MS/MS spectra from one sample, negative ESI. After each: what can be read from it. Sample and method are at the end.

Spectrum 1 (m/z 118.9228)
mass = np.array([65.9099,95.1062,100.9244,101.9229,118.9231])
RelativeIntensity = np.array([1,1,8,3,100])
Likely inorganic or metal-containing ion. The spectrum may be mixed. Observed at 1291 s. Energy setting: 21.5.

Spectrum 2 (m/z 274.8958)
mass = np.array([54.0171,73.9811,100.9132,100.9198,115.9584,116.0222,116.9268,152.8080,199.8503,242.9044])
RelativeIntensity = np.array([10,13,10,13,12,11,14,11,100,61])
Likely inorganic or metal-containing ion. Observed at 1292 s. Energy setting: 21.5.

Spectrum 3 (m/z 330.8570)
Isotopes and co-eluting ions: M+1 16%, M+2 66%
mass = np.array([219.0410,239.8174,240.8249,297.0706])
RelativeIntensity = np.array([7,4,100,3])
Likely inorganic or metal-containing ion. A better scan would help confirm this. Observed at 1291 s. Energy setting: 21.5.

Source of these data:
Sample origin: Solanum lycopersicum
Mass spectrometer: Thermo Q Exactive Plus Orbitrap
Study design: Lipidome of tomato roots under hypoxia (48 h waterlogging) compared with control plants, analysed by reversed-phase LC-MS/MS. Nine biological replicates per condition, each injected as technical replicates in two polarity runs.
Sample metadata: treatment: hypoxia (48 h waterlogging); method: C30 reversed phase, negative mode; strain: Moneymaker; extract: isopropanol/chloroform/methanol lipid extraction; material: roots
Dataset: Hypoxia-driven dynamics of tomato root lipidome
